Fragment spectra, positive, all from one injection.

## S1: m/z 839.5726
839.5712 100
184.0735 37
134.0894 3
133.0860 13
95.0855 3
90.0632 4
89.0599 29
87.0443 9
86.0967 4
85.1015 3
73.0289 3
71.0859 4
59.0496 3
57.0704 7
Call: Fragments with one fitting formula: 95.0855 C7H11+, 89.0599 C4H9O2+, 87.0443 C4H7O2+, 86.0967 C5H12N+, 85.1015 C6H13+, 73.0289 C3H5O2+, 71.0859 C5H11+, 59.0496 C3H7O+, 57.0704 C4H9+. Formula: undetermined. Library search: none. Eluted at 329 s.

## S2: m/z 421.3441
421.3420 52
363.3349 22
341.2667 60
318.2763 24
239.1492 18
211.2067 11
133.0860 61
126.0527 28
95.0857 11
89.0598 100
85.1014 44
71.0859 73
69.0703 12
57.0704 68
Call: Fragments with one fitting formula: 95.0857 C7H11+, 89.0598 C4H9O2+, 85.1014 C6H13+, 71.0859 C5H11+, 69.0703 C5H9+, 57.0704 C4H9+. Formula: undetermined. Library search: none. Eluted at 309 s.

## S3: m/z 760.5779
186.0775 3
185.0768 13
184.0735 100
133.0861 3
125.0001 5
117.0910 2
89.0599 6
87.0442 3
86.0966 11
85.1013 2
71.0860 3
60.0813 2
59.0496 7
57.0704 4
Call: Tentatively the lipid PC 34:2 (C42H80NO8P, [M+H]+). The selected precursor is its M+2 isotope peak. Confidence 0.55. Eluted at 395 s.

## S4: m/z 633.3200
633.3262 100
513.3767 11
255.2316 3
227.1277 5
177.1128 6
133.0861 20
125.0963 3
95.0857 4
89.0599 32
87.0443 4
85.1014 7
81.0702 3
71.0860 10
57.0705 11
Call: Fragments with one fitting formula: 133.0861 C6H13O3+, 125.0963 C8H13O+, 95.0857 C7H11+, 89.0599 C4H9O2+, 87.0443 C4H7O2+, 85.1014 C6H13+, 81.0702 C6H9+, 71.0860 C5H11+, 57.0705 C4H9+. Formula: undetermined. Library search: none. Eluted at 314 s.

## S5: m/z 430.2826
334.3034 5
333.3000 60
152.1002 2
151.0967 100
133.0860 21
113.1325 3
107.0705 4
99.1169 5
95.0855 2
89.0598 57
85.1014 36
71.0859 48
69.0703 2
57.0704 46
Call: Tentatively 2-[2-(2-tridecoxyethoxy)ethoxy]ethyl hydrogen sulfate, CCCCCCCCCCCCCOCCOCCOCCOS(=O)(=O)O or a related isomer (C19H40O7S, [M+NH4]+). Class: Organic sulfuric acids and derivatives. Confidence 0.69. Eluted at 308 s.
Candidates for C19H40O7S [M+NH4]+, with the chance of each: 2-[2-(2-tridecoxyethoxy)ethoxy]ethyl hydrogen sulfate, CCCCCCCCCCCCCOCCOCCOCCOS(=O)(=O)O, p=0.69; something else, p=0.31
Peak formulas, by exact mass: 333.3000 C19H41O4+; 151.0967 C6H15O4+; 133.0860 C6H13O3+; 107.0705 C4H11O3+; 99.1169 C7H15+; 89.0598 C4H9O2+; 85.1014 C6H13+; 71.0859 C5H11+; 57.0704 C4H9+

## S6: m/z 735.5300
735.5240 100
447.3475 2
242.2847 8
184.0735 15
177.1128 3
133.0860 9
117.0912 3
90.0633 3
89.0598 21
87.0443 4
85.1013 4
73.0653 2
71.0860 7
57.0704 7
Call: Fragments with one fitting formula: 117.0912 C6H13O2+, 89.0598 C4H9O2+, 87.0443 C4H7O2+, 85.1013 C6H13+, 73.0653 C4H9O+, 71.0860 C5H11+, 57.0704 C4H9+. Formula: undetermined. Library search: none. Eluted at 346 s.

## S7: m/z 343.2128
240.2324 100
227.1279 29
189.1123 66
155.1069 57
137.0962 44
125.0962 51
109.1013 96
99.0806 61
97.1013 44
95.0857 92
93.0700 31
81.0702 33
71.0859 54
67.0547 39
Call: Ion formula probably C18H31O6+. Confidence 0.63. Eluted at 294 s.
Peak formulas, by exact mass: 227.1279 C12H19O4+; 189.1123 C9H17O4+; 155.1069 C9H15O2+; 137.0962 C9H13O+; 125.0962 C8H13O+; 109.1013 C8H13+; 99.0806 C6H11O+; 97.1013 C7H13+; 95.0857 C7H11+; 93.0700 C7H9+; 81.0702 C6H9+; 71.0859 C5H11+; 67.0547 C5H7+

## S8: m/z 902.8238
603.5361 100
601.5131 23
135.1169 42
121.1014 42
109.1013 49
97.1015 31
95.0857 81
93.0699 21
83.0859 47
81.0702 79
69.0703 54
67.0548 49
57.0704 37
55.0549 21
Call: Fragments with one fitting formula: 135.1169 C10H15+, 121.1014 C9H13+, 109.1013 C8H13+, 97.1015 C7H13+, 95.0857 C7H11+, 93.0699 C7H9+, 83.0859 C6H11+, 81.0702 C6H9+, 69.0703 C5H9+, 67.0548 C5H7+, 57.0704 C4H9+, 55.0549 C4H7+. Formula: undetermined. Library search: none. Eluted at 450 s.

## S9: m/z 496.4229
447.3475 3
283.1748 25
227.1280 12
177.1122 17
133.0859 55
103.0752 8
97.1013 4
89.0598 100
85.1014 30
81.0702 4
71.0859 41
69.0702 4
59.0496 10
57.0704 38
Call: Tentatively 3,6,9,12,15,18-Hexaoxadotriacontan-1-ol, CCCCCCCCCCCCCCOCCOCCOCCOCCOCCOCCO or a related isomer (C26H54O7, [M+NH4]+). Class: Organooxygen compounds. Confidence 0.52. Eluted at 379 s.
Candidates for C26H54O7 [M+NH4]+, with the chance of each: 3,6,9,12,15,18-Hexaoxadotriacontan-1-ol, CCCCCCCCCCCCCCOCCOCCOCCOCCOCCOCCO, p=0.35; something else, p=0.65
Peak formulas, by exact mass: 283.1748 C12H27O7+; 227.1280 C12H19O4+; 103.0752 C5H11O2+; 85.1014 C6H13+; 71.0859 C5H11+; 69.0702 C5H9+; 59.0496 C3H7O+; 57.0704 C4H9+

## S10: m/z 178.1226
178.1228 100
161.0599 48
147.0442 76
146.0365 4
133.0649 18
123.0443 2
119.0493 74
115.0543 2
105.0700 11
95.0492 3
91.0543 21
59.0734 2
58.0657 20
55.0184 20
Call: The ion is C11H16NO+. Confidence 1.00. Eluted at 160 s.
Candidates for C11H16NO [M]+, with the chance of each: (2-formylphenyl)methyl-trimethylazanium, C[N+](C)(C)Cc1ccccc1C=O, p=0.16; trimethyl(phenacyl)azanium, C[N+](C)(C)CC(=O)c1ccccc1, p=0.09; (3-formylphenyl)methyl-trimethylazanium, C[N+](C)(C)Cc1cccc(C=O)c1, p=0.06; something else, p=0.69
Peak formulas, by exact mass: 178.1228 C11H16NO+ (precursor); 133.0649 C9H9O+; 119.0493 C8H7O+; 105.0700 C8H9+; 91.0543 C7H7+; 58.0657 C3H8N+; 55.0184 C3H3O+

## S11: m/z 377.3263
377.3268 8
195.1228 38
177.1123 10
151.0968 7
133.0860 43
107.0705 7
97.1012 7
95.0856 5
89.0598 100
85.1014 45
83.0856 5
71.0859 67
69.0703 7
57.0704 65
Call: Tentatively 2-[2-[2-(2-tridecoxyethoxy)ethoxy]ethoxy]ethanol, CCCCCCCCCCCCCOCCOCCOCCOCCO or a related isomer (C21H44O5, [M+H]+). Class: Organooxygen compounds. Confidence 0.57. Eluted at 310 s.
Candidates for C21H44O5 [M+H]+, with the chance of each: 2-[2-[2-(2-tridecoxyethoxy)ethoxy]ethoxy]ethanol, CCCCCCCCCCCCCOCCOCCOCCOCCO, p=0.57; something else, p=0.43
Peak formulas, by exact mass: 377.3268 C21H45O5+ (precursor); 195.1228 C8H19O5+; 151.0968 C6H15O4+; 107.0705 C4H11O3+; 97.1012 C7H13+; 95.0856 C7H11+; 85.1014 C6H13+; 83.0856 C6H11+; 71.0859 C5H11+; 69.0703 C5H9+; 57.0704 C4H9+

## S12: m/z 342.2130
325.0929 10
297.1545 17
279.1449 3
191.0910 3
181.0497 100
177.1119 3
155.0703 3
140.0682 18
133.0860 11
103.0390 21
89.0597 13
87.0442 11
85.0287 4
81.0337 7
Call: Ion formula probably C14H32NO8+. Confidence 0.67. Eluted at 89 s.
Peak formulas, by exact mass: 297.1545 C12H25O8+; 181.0497 C9H9O4+; 133.0860 C6H13O3+; 103.0390 C4H7O3+; 89.0597 C4H9O2+; 87.0442 C4H7O2+; 81.0337 C5H5O+

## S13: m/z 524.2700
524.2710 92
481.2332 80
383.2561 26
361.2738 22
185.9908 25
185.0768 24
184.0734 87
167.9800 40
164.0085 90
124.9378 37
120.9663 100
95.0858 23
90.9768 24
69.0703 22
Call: Fragments with one fitting formula: 95.0858 C7H11+, 69.0703 C5H9+. Formula: undetermined. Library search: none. Eluted at 463 s.

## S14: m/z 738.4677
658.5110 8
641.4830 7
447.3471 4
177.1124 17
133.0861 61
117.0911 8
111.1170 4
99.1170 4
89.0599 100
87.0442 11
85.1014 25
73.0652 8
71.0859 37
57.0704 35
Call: Fragments with one fitting formula: 89.0599 C4H9O2+, 87.0442 C4H7O2+, 85.1014 C6H13+, 73.0652 C4H9O+, 71.0859 C5H11+, 57.0704 C4H9+. Formula: undetermined. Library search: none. Eluted at 313 s.

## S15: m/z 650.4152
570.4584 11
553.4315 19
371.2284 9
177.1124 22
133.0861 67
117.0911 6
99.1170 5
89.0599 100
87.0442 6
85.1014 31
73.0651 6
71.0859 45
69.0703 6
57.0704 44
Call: Ion C29H64NO12S+, likely [M+NH4]+ of C29H60O12S; structure open. Confidence 0.75. Eluted at 312 s.
Candidates for C29H60O12S [M+NH4]+, with the chance of each: CCCCCCCCCCCCCOCCOCCOCCOCCOCCOCCOCCOCCOS(=O)(=O)O, p=0.48; something else, p=0.52
Peak formulas, by exact mass: 553.4315 C29H61O9+; 371.2284 C16H35O9+; 177.1124 C8H17O4+; 133.0861 C6H13O3+; 117.0911 C6H13O2+; 99.1170 C7H15+; 89.0599 C4H9O2+; 87.0442 C4H7O2+; 85.1014 C6H13+; 73.0651 C4H9O+; 71.0859 C5H11+; 69.0703 C5H9+; 57.0704 C4H9+

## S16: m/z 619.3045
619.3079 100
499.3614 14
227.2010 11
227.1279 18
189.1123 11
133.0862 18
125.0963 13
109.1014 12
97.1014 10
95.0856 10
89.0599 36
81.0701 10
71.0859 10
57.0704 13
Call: Fragments with one fitting formula: 133.0862 C6H13O3+, 125.0963 C8H13O+, 109.1014 C8H13+, 97.1014 C7H13+, 95.0856 C7H11+, 89.0599 C4H9O2+, 81.0701 C6H9+, 71.0859 C5H11+, 57.0704 C4H9+. Formula: undetermined. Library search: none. Eluted at 308 s.

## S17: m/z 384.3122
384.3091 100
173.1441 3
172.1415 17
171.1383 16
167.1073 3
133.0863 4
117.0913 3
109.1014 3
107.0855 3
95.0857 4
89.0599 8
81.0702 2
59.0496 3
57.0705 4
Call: Fragments with one fitting formula: 171.1383 C10H19O2+, 133.0863 C6H13O3+, 117.0913 C6H13O2+, 109.1014 C8H13+, 107.0855 C8H11+, 95.0857 C7H11+, 89.0599 C4H9O2+, 81.0702 C6H9+, 59.0496 C3H7O+, 57.0705 C4H9+. Formula: undetermined. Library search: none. Eluted at 269 s.

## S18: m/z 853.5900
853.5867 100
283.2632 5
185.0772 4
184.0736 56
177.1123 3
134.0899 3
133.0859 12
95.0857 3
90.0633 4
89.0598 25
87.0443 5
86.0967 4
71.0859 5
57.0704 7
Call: Fragments with one fitting formula: 95.0857 C7H11+, 89.0598 C4H9O2+, 87.0443 C4H7O2+, 86.0967 C5H12N+, 71.0859 C5H11+, 57.0704 C4H9+. Formula: undetermined. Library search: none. Eluted at 336 s.

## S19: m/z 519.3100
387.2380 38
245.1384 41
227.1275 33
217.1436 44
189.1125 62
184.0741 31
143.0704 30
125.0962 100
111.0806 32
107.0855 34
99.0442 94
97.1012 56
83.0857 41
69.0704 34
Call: Formula candidates: C33H43O5+ (score 0.68, explains 91%); C25H47N2O7S+ (score 0.18, explains 100%). Under C33H43O5+: fragments: 245.1384 C12H21O5+, 227.1275 C12H19O4+, 217.1436 C11H21O4+, 189.1125 C9H17O4+, 143.0704 C7H11O3+, 125.0962 C8H13O+, 111.0806 C7H11O+, 107.0855 C8H11+, 99.0442 C5H7O2+, 97.1012 C7H13+, 83.0857 C6H11+, 69.0704 C5H9+. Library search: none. Eluted at 257 s.

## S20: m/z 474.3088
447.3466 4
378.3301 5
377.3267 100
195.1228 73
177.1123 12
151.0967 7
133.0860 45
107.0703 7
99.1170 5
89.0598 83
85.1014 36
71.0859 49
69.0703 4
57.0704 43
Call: Tentatively CCCCCCCCCCCCCOCCOCCOCCOCCOS(=O)(=O)O or a related isomer (C21H44O8S, [M+NH4]+). Class: Organic sulfuric acids and derivatives. Confidence 0.61. Eluted at 310 s.
Candidates for C21H44O8S [M+NH4]+, with the chance of each: CCCCCCCCCCCCCOCCOCCOCCOCCOS(=O)(=O)O, p=0.61; something else, p=0.39
Peak formulas, by exact mass: 377.3267 C21H45O5+; 195.1228 C8H19O5+; 177.1123 C8H17O4+; 151.0967 C6H15O4+; 133.0860 C6H13O3+; 107.0703 C4H11O3+; 99.1170 C7H15+; 89.0598 C4H9O2+; 85.1014 C6H13+; 71.0859 C5H11+; 57.0704 C4H9+

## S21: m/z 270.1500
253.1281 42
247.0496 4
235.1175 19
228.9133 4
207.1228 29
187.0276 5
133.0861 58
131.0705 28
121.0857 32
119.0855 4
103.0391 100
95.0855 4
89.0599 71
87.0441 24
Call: Ion formula probably C17H20NO2+. This spectrum alone may not be enough to confirm it. Much of the strong signal is not assigned to this ion. Eluted at 65 s.

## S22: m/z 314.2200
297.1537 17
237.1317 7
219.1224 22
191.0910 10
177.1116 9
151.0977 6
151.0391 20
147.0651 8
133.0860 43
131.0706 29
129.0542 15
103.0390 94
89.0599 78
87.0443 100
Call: Fragments with one fitting formula: 103.0390 C4H7O3+, 89.0599 C4H9O2+, 87.0443 C4H7O2+. Formula: undetermined. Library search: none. Eluted at 83 s.

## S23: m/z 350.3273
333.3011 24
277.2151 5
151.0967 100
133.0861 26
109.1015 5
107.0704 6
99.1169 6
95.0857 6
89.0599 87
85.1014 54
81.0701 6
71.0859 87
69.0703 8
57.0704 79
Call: Tentatively 2-[2-(2-tridecoxyethoxy)ethoxy]ethanol, CCCCCCCCCCCCCOCCOCCOCCO or a related isomer (C19H40O4, [M+NH4]+). Class: Organooxygen compounds. Confidence 0.57. Eluted at 309 s.
Candidates for C19H40O4 [M+NH4]+, with the chance of each: 2-[2-(2-tridecoxyethoxy)ethoxy]ethanol, CCCCCCCCCCCCCOCCOCCOCCO, p=0.57; 2-[2-[2-(11-methyldodecoxy)ethoxy]ethoxy]ethanol, CC(C)CCCCCCCCCCOCCOCCOCCO, p=0.07; something else, p=0.36
Peak formulas, by exact mass: 333.3011 C19H41O4+; 151.0967 C6H15O4+; 109.1015 C8H13+; 107.0704 C4H11O3+; 99.1169 C7H15+; 95.0857 C7H11+; 85.1014 C6H13+; 81.0701 C6H9+; 71.0859 C5H11+; 69.0703 C5H9+; 57.0704 C4H9+

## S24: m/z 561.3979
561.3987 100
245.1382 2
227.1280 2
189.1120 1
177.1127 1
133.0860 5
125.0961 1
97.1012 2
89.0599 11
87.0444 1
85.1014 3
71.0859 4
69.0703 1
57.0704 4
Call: Tentatively Octaethylene glycol monododecyl ether, CCCCCCCCCCCCOCCOCCOCCOCCOCCOCCOCCOCCO or a related isomer (C28H58O9, [M+Na]+). Class: Organooxygen compounds. This ion alone may not settle the call. Confidence 0.62. Eluted at 326 s.
Peak formulas, by exact mass: 561.3987 C28H58NaO9+ (precursor); 245.1382 C12H21O5+; 227.1280 C12H19O4+; 189.1120 C9H17O4+; 177.1127 C8H17O4+; 133.0860 C6H13O3+; 125.0961 C8H13O+; 97.1012 C7H13+; 89.0599 C4H9O2+; 87.0444 C4H7O2+; 85.1014 C6H13+; 71.0859 C5H11+; 69.0703 C5H9+; 57.0704 C4H9+

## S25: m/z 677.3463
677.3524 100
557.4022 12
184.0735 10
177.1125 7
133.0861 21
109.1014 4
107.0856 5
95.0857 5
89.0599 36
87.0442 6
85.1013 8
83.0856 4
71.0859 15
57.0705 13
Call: Fragments with one fitting formula: 109.1014 C8H13+, 107.0856 C8H11+, 95.0857 C7H11+, 89.0599 C4H9O2+, 87.0442 C4H7O2+, 85.1013 C6H13+, 83.0856 C6H11+, 71.0859 C5H11+, 57.0705 C4H9+. Formula: undetermined. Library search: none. Eluted at 313 s.

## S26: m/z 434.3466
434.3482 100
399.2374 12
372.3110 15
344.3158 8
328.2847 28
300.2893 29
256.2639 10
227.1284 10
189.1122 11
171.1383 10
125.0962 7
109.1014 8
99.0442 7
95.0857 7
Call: Formula candidates: C23H48NO6+ (score 0.61, explains 90%). Under C23H48NO6+: fragment formulas: 372.3110 C21H42NO4+, 344.3158 C20H42NO3+, 328.2847 C19H38NO3+, 300.2893 C18H38NO2+, 256.2639 C16H34NO+, 227.1284 C12H19O4+, 189.1122 C9H17O4+, 171.1383 C10H19O2+, 125.0962 C8H13O+, 109.1014 C8H13+, 99.0442 C5H7O2+, 95.0857 C7H11+. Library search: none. Eluted at 275 s.

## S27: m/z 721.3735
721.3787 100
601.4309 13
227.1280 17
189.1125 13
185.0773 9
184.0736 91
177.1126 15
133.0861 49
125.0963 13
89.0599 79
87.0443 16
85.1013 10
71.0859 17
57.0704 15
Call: Fragments with one fitting formula: 133.0861 C6H13O3+, 125.0963 C8H13O+, 89.0599 C4H9O2+, 87.0443 C4H7O2+, 85.1013 C6H13+, 71.0859 C5H11+, 57.0704 C4H9+. Formula: undetermined. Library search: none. Eluted at 314 s.

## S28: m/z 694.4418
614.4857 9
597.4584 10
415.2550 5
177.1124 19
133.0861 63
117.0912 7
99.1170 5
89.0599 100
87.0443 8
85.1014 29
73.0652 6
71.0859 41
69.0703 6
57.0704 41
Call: Tentatively CCCCCCCCCCCCCOCCOCCOCCOCCOCCOCCOCCOCCOCCOS(=O)(=O)O or a related isomer (C31H64O13S, [M+NH4]+). Class: Organic sulfuric acids and derivatives. Confidence 0.52. Eluted at 312 s.
Candidates for C31H64O13S [M+NH4]+, with the chance of each: CCCCCCCCCCCCCOCCOCCOCCOCCOCCOCCOCCOCCOCCOS(=O)(=O)O, p=0.52; something else, p=0.48
Peak formulas, by exact mass: 597.4584 C31H65O10+; 415.2550 C18H39O10+; 177.1124 C8H17O4+; 133.0861 C6H13O3+; 117.0912 C6H13O2+; 99.1170 C7H15+; 89.0599 C4H9O2+; 87.0443 C4H7O2+; 85.1014 C6H13+; 73.0652 C4H9O+; 71.0859 C5H11+; 69.0703 C5H9+; 57.0704 C4H9+

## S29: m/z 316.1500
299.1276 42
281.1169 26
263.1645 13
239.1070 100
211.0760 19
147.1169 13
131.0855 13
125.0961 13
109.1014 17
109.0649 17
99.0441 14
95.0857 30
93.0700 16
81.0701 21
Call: Fragments with one fitting formula: 131.0855 C10H11+, 109.1014 C8H13+, 95.0857 C7H11+, 93.0700 C7H9+, 81.0701 C6H9+. Formula: undetermined. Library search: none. Eluted at 241 s.

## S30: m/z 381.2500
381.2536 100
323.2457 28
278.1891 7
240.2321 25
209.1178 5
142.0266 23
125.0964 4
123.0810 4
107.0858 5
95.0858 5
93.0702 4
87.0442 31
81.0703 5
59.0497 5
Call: Neutral losses: C2H8NO4P to 240.2321. Fragments with one fitting formula: 125.0964 C8H13O+, 123.0810 C8H11O+, 107.0858 C8H11+, 95.0858 C7H11+, 93.0702 C7H9+, 87.0442 C4H7O2+, 81.0703 C6H9+, 59.0497 C3H7O+. Formula candidates: C19H33N4O4+ (score 0.33, explains 97%). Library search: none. Eluted at 256 s.

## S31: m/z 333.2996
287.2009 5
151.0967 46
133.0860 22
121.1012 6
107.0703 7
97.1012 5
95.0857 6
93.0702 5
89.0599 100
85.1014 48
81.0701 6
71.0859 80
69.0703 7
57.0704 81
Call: Tentatively 2-[2-(2-tridecoxyethoxy)ethoxy]ethanol, CCCCCCCCCCCCCOCCOCCOCCO or a related isomer (C19H40O4, [M+H]+). Class: Organooxygen compounds. Confidence 0.63. Eluted at 311 s.
Candidates for C19H40O4 [M+H]+, with the chance of each: 2-[2-(2-tridecoxyethoxy)ethoxy]ethanol, CCCCCCCCCCCCCOCCOCCOCCO, p=0.63; 2-[2-[2-(11-methyldodecoxy)ethoxy]ethoxy]ethanol, CC(C)CCCCCCCCCCOCCOCCOCCO, p=0.04; something else, p=0.33
Peak formulas, by exact mass: 151.0967 C6H15O4+; 121.1012 C9H13+; 107.0703 C4H11O3+; 97.1012 C7H13+; 95.0857 C7H11+; 93.0702 C7H9+; 85.1014 C6H13+; 81.0701 C6H9+; 71.0859 C5H11+; 69.0703 C5H9+; 57.0704 C4H9+

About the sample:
Organism: Homo sapiens
MS platform: Q Exactive
Study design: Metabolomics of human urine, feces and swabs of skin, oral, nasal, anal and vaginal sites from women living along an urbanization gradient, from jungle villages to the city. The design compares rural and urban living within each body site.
Run details: clinical group: healthy; method: C18 positive ESI, Q Exactive; extract: ethanol-water (9:1); material: arm skin
Study: Amerindians UrbanizationGradient
Tags: feces, urine, skin, urban
